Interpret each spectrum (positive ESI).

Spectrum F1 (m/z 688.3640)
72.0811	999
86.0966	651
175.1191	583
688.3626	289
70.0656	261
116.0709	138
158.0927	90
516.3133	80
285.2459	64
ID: Tentative composition C28H50N9O11+. Observed at 0.7 min.
Assigned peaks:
  70.0656: C4H8N+
  72.0811: C4H10N+
  86.0966: C5H12N+
  116.0709: C5H10NO2+
  158.0927: C6H12N3O2+
  175.1191: C6H15N4O2+
  688.3626: precursor

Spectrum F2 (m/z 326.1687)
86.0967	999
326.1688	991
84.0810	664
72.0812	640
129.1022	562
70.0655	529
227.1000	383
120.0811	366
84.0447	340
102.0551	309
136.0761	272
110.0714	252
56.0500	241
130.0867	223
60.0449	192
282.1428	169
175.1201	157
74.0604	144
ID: Ion C13H25N3NaO5+, likely [M+Na]+ of C13H25N3O5; structure open. This scan alone may not settle the call. Observed at 0.7 min.
Assigned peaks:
  56.0500: C3H6N+
  60.0449: C2H6NO+
  70.0655: C4H8N+
  72.0812: C4H10N+
  74.0604: C3H8NO+
  84.0447: C4H6NO+
  84.0810: C5H10N+
  86.0967: C5H12N+
  102.0551: C4H8NO2+
  110.0714: C5H8N3+
  120.0811: C8H10N+
  129.1022: C6H13N2O+
  130.0867: C6H12NO2+
  136.0761: C8H10NO+
  175.1201: C9H16N2Na+
  227.1000: C8H16N2NaO4+ loss of C5H9NO
  282.1428: C11H21N3NaO4+ loss of C2H4O
  326.1688: precursor

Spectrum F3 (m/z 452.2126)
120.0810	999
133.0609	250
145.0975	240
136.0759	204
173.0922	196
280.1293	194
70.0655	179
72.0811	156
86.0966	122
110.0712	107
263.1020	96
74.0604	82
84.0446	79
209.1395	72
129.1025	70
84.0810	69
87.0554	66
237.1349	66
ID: Tentative composition C20H30N5O7+. Another ion of the same compound would help confirm this. Observed at 0.7 min.
Assigned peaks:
  70.0655: C4H8N+
  72.0811: C4H10N+
  74.0604: C3H8NO+
  84.0446: C4H6NO+
  84.0810: C5H10N+
  86.0966: C5H12N+
  87.0554: C3H7N2O+
  110.0712: C5H8N3+
  120.0810: C8H10N+
  129.1025: C6H13N2O+
  133.0609: C4H9N2O3+
  136.0759: C8H10NO+
  145.0975: C6H13N2O2+
  173.0922: C7H13N2O3+
  237.1349: C11H17N4O2+
  263.1020: C13H15N2O4+
  280.1293: C13H18N3O4+

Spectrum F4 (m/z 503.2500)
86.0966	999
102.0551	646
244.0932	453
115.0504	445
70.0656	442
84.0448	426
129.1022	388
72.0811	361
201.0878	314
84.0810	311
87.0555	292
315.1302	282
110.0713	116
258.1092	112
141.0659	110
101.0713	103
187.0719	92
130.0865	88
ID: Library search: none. Tentative formulas, best first: C25H35N4O7+, score 0.10. By mass alone: 141.0659 C6H9N2O2+, 130.0865 C6H12NO2+, 115.0504 C4H7N2O2+, 110.0713 C5H8N3+, 102.0551 C4H8NO2+, 101.0713 C4H9N2O+, 87.0555 C3H7N2O+, 86.0966 C5H12N+, 84.0810 C5H10N+, 84.0448 C4H6NO+, 72.0811 C4H10N+, 70.0656 C4H8N+. Possible markers: 86.0966 (leucine or isoleucine immonium), 84.0810 (lysine or pipecolate immonium), 84.0448 (glutamate or glutamine fragment). Observed at 0.7 min.

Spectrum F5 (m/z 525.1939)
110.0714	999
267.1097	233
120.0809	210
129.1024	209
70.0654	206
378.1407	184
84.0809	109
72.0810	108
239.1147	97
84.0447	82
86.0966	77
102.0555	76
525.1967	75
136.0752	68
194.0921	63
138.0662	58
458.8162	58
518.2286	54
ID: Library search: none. Tentative formulas, best first: C21H29N6O10+, score 0.09. By mass alone: 138.0662 C6H8N3O+, 129.1024 C6H13N2O+, 120.0809 C8H10N+, 110.0714 C5H8N3+, 102.0555 C4H8NO2+, 86.0966 C5H12N+, 84.0809 C5H10N+, 84.0447 C4H6NO+, 72.0810 C4H10N+, 70.0654 C4H8N+. Possible markers: 120.0809 (phenylalanine immonium), 110.0714 (histidine immonium), 70.0654 (proline immonium). Observed at 0.7 min.

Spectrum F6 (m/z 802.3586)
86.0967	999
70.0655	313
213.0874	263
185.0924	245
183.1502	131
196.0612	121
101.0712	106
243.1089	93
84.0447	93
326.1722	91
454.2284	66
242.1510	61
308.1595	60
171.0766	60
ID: Ion C32H52N9O15+, likely [M+H]+ of C32H51N9O15; structure open. Observed at 0.8 min.
Assigned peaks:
  70.0655: C4H8N+
  84.0447: C4H6NO+
  86.0967: C5H12N+
  101.0712: C4H9N2O+
  171.0766: C7H11N2O3+
  183.1502: C10H19N2O+
  185.0924: C8H13N2O3+
  213.0874: C9H13N2O4+
  242.1510: C11H20N3O3+
Possible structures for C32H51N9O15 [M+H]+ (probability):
  17% CCC(C)C(NC(=O)C1CCCN1C(=O)C(N)CC(=O)O)C(=O)NC(CCC(N)=O)C(=O)NC(CC(N)=O)C(=O)NC(C(=O)NC(CC(=O)O)C(=O)O)C(C)O (in silico)
  83% other

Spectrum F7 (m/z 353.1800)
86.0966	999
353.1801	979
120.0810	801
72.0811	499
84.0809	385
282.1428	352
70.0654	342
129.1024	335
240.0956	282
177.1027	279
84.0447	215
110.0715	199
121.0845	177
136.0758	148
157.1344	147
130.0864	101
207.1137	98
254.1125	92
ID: Ion C14H26N4NaO5+, likely [M+Na]+ of C14H26N4O5; structure open. Another ion of the same compound would help confirm this. Observed at 0.8 min.
Assigned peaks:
  70.0654: C4H8N+
  72.0811: C4H10N+
  84.0447: C4H6NO+
  84.0809: C5H10N+
  86.0966: C5H12N+
  110.0715: C5H8N3+
  120.0810: C8H10N+
  129.1024: C6H13N2O+
  130.0864: C6H12NO2+
  136.0758: C8H10NO+
  157.1344: C8H17N2O+
  177.1027: C10H13N2O+
  207.1137: C11H15N2O2+
  240.0956: C8H15N3NaO4+
  282.1428: C11H21N3NaO4+ loss of C3H5NO
  353.1801: precursor

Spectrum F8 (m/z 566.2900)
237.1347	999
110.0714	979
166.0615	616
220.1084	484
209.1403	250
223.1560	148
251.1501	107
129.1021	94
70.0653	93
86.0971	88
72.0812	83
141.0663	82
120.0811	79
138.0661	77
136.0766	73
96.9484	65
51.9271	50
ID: Tentative composition C25H40N7O8+. Observed at 0.8 min.
Assigned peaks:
  70.0653: C4H8N+
  72.0812: C4H10N+
  86.0971: C5H12N+
  110.0714: C5H8N3+
  120.0811: C8H10N+
  129.1021: C6H13N2O+
  136.0766: C8H10NO+
  138.0661: C6H8N3O+
  141.0663: C6H9N2O2+
  166.0615: C7H8N3O2+
  209.1403: C10H17N4O+
  220.1084: C11H14N3O2+
  223.1560: C11H19N4O+

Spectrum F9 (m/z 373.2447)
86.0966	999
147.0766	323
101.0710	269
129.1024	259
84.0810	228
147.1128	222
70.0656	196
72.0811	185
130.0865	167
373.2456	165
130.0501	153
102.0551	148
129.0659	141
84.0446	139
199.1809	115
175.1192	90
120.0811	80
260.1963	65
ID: [M+H]+ of C17H32N4O5; a weak lead is Ile-Ile-Gln, CCC(C)C(N)C(=O)NC(C(=O)NC(CCC(N)=O)C(=O)O)C(C)CC or something close to it. Observed at 0.8 min.
Assigned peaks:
  70.0656: C4H8N+
  72.0811: C4H10N+
  84.0446: C4H6NO+
  84.0810: C5H10N+
  86.0966: C5H12N+
  101.0710: C4H9N2O+
  102.0551: C4H8NO2+
  120.0811: C8H10N+
  129.0659: C5H9N2O2+
  129.1024: C6H13N2O+
  130.0501: C5H8NO3+
  130.0865: C6H12NO2+
  147.0766: C5H11N2O3+
  147.1128: C6H15N2O2+
  175.1192: C6H15N4O2+
  199.1809: C11H23N2O+
  260.1963: C12H26N3O3+
  373.2456: precursor
Possible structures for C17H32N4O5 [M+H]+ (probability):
  16% Ile-Ile-Gln, CCC(C)C(N)C(=O)NC(C(=O)NC(CCC(N)=O)C(=O)O)C(C)CC
  5% Ile-Leu-Gln, CCC(C)C(N)C(=O)NC(CC(C)C)C(=O)NC(CCC(N)=O)C(=O)O
  4% Leu-Ile-Gln, CCC(C)C(NC(=O)C(N)CC(C)C)C(=O)NC(CCC(N)=O)C(=O)O
  4% Leu-Leu-Gln, CC(C)CC(N)C(=O)NC(CC(C)C)C(=O)NC(CCC(N)=O)C(=O)O
  71% other

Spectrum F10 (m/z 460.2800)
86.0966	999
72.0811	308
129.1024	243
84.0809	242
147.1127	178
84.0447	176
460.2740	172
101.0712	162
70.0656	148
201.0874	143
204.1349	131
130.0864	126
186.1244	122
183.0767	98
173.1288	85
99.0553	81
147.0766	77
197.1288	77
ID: Tentative composition C21H44NNaO6P+. The call may need more than this one scan. Observed at 0.8 min.
Assigned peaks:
  70.0656: C4H8N+
  72.0811: C4H10N+
  84.0447: C4H6NO+
  84.0809: C5H10N+
  86.0966: C5H12N+
  130.0864: C6H12NO2+

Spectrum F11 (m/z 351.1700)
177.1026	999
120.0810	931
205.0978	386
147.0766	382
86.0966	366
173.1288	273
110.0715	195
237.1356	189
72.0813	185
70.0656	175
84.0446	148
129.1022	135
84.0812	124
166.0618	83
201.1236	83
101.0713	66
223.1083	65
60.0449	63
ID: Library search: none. Tentative formulas, best first: C21H23N2O3+, score 0.87. The first would be C21H22N2O3 as [M+H]+. Assuming C21H23N2O3+: main product ions: 223.1083 C11H15N2O3+, 205.0978 C11H13N2O2+, 201.1236 C9H17N2O3+, 177.1026 C10H13N2O+, 147.0766 C5H11N2O3+, 129.1022 C6H13N2O+, 120.0810 C8H10N+, 101.0713 C4H9N2O+, 86.0966 C5H12N+, 84.0812 C5H10N+, 84.0446 C4H6NO+, 72.0813 C4H10N+, 70.0656 C4H8N+, 60.0449 C2H6NO+. Observed at 0.8 min.

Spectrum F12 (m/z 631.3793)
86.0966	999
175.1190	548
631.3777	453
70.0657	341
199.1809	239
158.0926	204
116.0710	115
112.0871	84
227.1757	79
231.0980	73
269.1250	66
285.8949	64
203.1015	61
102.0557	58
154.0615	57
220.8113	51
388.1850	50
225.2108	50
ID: Ion C27H51N8O9+, likely [M+H]+ of C27H50N8O9; structure open. Observed at 0.8 min.
Assigned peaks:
  70.0657: C4H8N+
  86.0966: C5H12N+
  102.0557: C4H8NO2+
  112.0871: C5H10N3+
  116.0710: C5H10NO2+
  154.0615: C6H8N3O2+
  158.0926: C6H12N3O2+
  175.1190: C6H15N4O2+
  199.1809: C11H23N2O+
  227.1757: C12H23N2O2+
  631.3777: precursor

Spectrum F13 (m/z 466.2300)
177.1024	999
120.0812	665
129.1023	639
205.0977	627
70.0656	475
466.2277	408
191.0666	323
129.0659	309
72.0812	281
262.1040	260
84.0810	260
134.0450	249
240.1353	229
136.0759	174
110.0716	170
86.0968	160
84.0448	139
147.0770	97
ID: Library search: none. Tentative formulas, best first: C21H32N5O7+, score 0.17. By mass alone: 136.0759 C8H10NO+, 129.0659 C5H9N2O2+, 120.0812 C8H10N+, 86.0968 C5H12N+, 84.0810 C5H10N+, 84.0448 C4H6NO+, 72.0812 C4H10N+, 70.0656 C4H8N+. Possible markers: 136.0759 (tyrosine immonium), 120.0812 (phenylalanine immonium), 86.0968 (leucine or isoleucine immonium). Observed at 0.8 min.

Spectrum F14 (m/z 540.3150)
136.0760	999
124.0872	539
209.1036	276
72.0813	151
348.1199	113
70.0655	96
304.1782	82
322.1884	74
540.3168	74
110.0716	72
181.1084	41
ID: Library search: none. No confident formula. By mass alone: 136.0760 C8H10NO+, 72.0813 C4H10N+, 70.0655 C4H8N+. Possible markers: 136.0760 (tyrosine immonium). Observed at 0.8 min.

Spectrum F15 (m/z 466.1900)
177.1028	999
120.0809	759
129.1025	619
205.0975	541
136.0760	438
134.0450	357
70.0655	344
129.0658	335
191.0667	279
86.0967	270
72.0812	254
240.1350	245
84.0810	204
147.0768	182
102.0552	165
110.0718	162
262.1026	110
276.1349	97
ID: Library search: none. No confident formula. By mass alone: 147.0768 C5H11N2O3+, 136.0760 C8H10NO+, 129.1025 C6H13N2O+, 129.0658 C5H9N2O2+, 120.0809 C8H10N+, 102.0552 C4H8NO2+, 86.0967 C5H12N+, 84.0810 C5H10N+, 72.0812 C4H10N+, 70.0655 C4H8N+. Possible markers: 136.0760 (tyrosine immonium), 120.0809 (phenylalanine immonium), 86.0967 (leucine or isoleucine immonium). Observed at 0.8 min.

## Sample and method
Species: Mus musculus
Mass spectrometer: Q Exactive
Preparation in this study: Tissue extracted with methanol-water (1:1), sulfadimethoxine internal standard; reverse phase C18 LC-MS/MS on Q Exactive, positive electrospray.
Material: ileum
Method: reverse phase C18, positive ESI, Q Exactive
Extract: methanol-water (1:1)
Title: ABX 3D Mouse Plates 1-16
Tags: 3DMouse
